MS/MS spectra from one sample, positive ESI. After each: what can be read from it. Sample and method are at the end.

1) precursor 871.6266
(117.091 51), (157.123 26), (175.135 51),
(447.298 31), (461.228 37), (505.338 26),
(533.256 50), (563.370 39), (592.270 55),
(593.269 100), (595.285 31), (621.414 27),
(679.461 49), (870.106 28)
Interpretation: Fragments with one fitting formula: 117.091 C6H13O2+. tR 545 s.

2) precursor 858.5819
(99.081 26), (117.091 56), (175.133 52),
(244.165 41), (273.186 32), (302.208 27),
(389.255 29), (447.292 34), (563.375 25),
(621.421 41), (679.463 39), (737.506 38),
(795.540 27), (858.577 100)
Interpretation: Fragments with one fitting formula: 117.091 C6H13O2+, 99.081 C6H11O+. tR 551 s.

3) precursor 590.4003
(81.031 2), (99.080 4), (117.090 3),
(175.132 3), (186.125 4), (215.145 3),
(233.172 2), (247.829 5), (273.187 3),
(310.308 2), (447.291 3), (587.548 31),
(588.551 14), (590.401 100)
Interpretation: Fragments with one fitting formula: 99.080 C6H11O+. tR 548 s.

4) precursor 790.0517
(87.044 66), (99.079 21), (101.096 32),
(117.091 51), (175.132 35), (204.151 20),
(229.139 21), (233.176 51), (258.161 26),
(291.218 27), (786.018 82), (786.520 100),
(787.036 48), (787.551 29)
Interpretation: Fragments with one fitting formula: 117.091 C6H13O2+, 101.096 C6H13O+, 87.044 C4H7O2+. tR 530 s.

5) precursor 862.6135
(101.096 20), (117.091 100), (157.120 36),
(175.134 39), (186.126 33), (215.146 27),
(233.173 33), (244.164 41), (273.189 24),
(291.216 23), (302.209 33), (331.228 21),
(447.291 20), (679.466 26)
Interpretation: Fragments with one fitting formula: 101.096 C6H13O+. tR 544 s.

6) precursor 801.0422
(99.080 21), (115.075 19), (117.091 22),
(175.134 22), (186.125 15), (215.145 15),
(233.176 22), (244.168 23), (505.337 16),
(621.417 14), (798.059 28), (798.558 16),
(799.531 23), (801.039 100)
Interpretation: Fragments with one fitting formula: 117.091 C6H13O2+, 115.075 C6H11O2+, 99.080 C6H11O+. tR 530 s.

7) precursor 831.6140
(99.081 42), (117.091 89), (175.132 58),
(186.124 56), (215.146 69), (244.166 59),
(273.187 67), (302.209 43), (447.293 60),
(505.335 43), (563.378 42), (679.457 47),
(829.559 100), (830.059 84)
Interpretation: Fragments with one fitting formula: 117.091 C6H13O2+. tR 539 s.

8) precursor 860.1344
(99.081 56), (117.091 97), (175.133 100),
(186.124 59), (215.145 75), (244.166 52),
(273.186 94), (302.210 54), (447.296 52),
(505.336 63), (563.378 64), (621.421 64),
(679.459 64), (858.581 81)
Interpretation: Fragments with one fitting formula: 117.091 C6H13O2+. tR 550 s.

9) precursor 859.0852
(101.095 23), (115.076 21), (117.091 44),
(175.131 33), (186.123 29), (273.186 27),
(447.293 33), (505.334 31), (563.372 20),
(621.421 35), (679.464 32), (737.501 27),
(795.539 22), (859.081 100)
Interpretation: Fragments with one fitting formula: 117.091 C6H13O2+. tR 553 s.

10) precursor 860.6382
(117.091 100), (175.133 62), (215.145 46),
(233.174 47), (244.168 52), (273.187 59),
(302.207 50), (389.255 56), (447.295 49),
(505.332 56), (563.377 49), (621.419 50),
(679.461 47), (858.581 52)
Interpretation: Fragments with one fitting formula: 117.091 C6H13O2+. tR 548 s.

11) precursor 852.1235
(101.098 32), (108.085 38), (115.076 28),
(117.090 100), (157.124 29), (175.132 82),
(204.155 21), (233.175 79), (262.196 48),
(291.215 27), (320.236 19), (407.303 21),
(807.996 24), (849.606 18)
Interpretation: Fragments with one fitting formula: 115.076 C6H11O2+. tR 546 s.

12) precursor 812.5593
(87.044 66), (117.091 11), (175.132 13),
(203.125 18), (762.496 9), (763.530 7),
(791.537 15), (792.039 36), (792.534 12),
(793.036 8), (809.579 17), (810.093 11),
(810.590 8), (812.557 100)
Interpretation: Fragments with one fitting formula: 117.091 C6H13O2+, 87.044 C4H7O2+. tR 542 s.

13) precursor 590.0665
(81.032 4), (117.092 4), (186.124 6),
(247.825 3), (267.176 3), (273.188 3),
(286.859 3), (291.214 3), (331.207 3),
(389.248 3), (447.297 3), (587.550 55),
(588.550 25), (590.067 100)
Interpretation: Likely inorganic or metal-containing ion. Confidence 0.80. tR 547 s.

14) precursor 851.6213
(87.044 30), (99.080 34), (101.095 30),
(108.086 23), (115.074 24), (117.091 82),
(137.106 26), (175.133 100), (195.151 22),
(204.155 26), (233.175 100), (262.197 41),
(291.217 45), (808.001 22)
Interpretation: Fragments with one fitting formula: 117.091 C6H13O2+, 99.080 C6H11O+, 87.044 C4H7O2+. tR 548 s.

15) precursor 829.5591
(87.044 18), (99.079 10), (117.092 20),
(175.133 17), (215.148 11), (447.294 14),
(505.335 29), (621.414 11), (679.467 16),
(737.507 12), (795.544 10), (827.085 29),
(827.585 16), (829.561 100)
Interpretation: Fragments with one fitting formula: 87.044 C4H7O2+. tR 542 s.

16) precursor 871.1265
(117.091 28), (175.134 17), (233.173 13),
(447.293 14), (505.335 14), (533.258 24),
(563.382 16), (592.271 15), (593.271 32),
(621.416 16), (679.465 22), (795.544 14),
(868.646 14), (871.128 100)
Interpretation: Fragments with one fitting formula: 117.091 C6H13O2+. tR 546 s.

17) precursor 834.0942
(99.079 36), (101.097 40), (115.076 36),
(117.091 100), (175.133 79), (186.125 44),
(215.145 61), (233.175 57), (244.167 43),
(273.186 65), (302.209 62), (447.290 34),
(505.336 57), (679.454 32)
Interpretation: Fragments with one fitting formula: 117.091 C6H13O2+, 115.076 C6H11O2+. tR 534 s.

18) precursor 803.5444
(87.044 100) [C4H7O2+], (115.074 12) [C6H11O2+], (117.091 32) [C6H13O2+],
(175.133 17) [C9H19O3+], (203.127 16) [C10H19O4+], (229.144 18) [C12H21O4+],
(233.178 17), (258.162 14) [C17H22O2+•], (261.168 11),
(287.188 22), (316.205 12), (319.213 12),
(533.334 11), (745.171 13)
Interpretation: Ion formula probably C48H76NaO8+. A better scan would help confirm this. Confidence 0.75. tR 543 s.

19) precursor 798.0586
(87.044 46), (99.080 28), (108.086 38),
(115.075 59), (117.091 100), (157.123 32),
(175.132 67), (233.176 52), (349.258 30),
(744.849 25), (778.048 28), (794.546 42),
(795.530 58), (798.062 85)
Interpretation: Fragments with one fitting formula: 117.091 C6H13O2+, 115.075 C6H11O2+, 87.044 C4H7O2+. tR 529 s.

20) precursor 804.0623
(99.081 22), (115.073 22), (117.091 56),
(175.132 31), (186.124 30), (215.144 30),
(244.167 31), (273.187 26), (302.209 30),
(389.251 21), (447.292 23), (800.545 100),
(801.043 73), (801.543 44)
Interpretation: Fragments with one fitting formula: 117.091 C6H13O2+, 99.081 C6H11O+. tR 530 s.

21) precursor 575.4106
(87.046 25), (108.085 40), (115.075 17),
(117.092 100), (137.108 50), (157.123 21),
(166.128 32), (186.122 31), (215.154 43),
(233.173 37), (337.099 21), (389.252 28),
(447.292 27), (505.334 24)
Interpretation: Fragments with one fitting formula: 157.123 C9H17O2+, 137.108 C8H13N2+. tR 549 s.

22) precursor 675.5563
(135.116 5) [C10H15+], (265.254 4), (283.263 34) [C18H35O2+],
(284.266 4), (337.105 17), (339.272 8),
(357.279 100) [C24H37O2+], (358.282 28), (365.138 44),
(366.141 4), (375.290 8) [C24H39O3+]
Interpretation: Ion formula probably C42H75O6+. Confidence 0.68. tR 533 s.
Chance of each structure for C42H74O6 [M+H]+: CCCCCCC(O)CCCCCCCCCCC(=O)OC1CCC2(C)C(CCC3C2CC(O)C2(C)C(C(C)CCC(=O)O)CCC32)C1 (in silico): 7%; CCCCCCC(O)CCCCCCCCCCC(=O)OC1CCC2(C)C(C1)CC(O)C1C2CCC2(C)C(C(C)CCC(=O)O)CCC12 (in silico): 4%; something else: 89%

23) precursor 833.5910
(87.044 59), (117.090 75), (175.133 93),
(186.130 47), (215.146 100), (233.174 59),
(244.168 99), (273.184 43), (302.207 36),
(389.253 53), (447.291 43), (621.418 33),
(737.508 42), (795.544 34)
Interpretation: Fragments with one fitting formula: 87.044 C4H7O2+. tR 533 s.

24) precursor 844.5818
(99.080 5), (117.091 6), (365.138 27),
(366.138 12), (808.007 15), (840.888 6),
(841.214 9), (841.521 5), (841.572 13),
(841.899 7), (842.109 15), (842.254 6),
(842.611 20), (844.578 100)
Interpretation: Fragments with one fitting formula: 117.091 C6H13O2+, 99.080 C6H11O+. tR 531 s.

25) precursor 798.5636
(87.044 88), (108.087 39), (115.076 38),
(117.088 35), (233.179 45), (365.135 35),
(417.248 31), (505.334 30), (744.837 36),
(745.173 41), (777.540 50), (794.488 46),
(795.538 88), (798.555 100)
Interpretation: Fragments with one fitting formula: 87.044 C4H7O2+. tR 531 s.

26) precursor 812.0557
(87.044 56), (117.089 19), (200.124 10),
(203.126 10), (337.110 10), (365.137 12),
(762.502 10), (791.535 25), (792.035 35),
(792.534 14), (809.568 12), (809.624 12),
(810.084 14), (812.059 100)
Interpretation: Fragments with one fitting formula: 87.044 C4H7O2+. tR 543 s.

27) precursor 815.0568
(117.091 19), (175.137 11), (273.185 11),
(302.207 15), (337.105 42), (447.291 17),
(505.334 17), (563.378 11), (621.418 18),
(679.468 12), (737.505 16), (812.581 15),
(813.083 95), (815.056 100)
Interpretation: No confident match or formula. tR 529 s.

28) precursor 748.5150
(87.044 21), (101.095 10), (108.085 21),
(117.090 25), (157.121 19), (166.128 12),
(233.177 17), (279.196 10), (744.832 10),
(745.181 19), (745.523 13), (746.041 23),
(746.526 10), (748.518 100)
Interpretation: Fragments with one fitting formula: 87.044 C4H7O2+. tR 545 s.

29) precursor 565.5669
(281.295 10) [C18H37N2+], (282.280 58) [C18H36NO+], (283.282 12),
(299.307 13), (300.310 4), (309.327 13) [C20H41N2+],
(310.311 52), (311.313 11), (327.338 14) [C20H43N2O+],
(328.339 3), (565.567 100) [C36H73N2O2+ (precursor)]
Interpretation: [M+H]+ of C36H72N2O2; probably N-[2-(hexadecanoylamino)ethyl]octadecanamide, CCCCCCCCCCCCCCCCCC(=O)NCCNC(=O)CCCCCCCCCCCCCCC or a near isomer. Class: Fatty Acyls. Confidence 0.73. tR 542 s.
Chance of each structure for C36H72N2O2 [M+H]+: N-[2-(hexadecanoylamino)ethyl]octadecanamide, CCCCCCCCCCCCCCCCCC(=O)NCCNC(=O)CCCCCCCCCCCCCCC: 73%; something else: 27%

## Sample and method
Sample origin: Homo sapiens
MS platform: maXis
Material: feces
Dataset: Danone fermentation study
Keywords: fecal, fermentation, fermented foods
Repository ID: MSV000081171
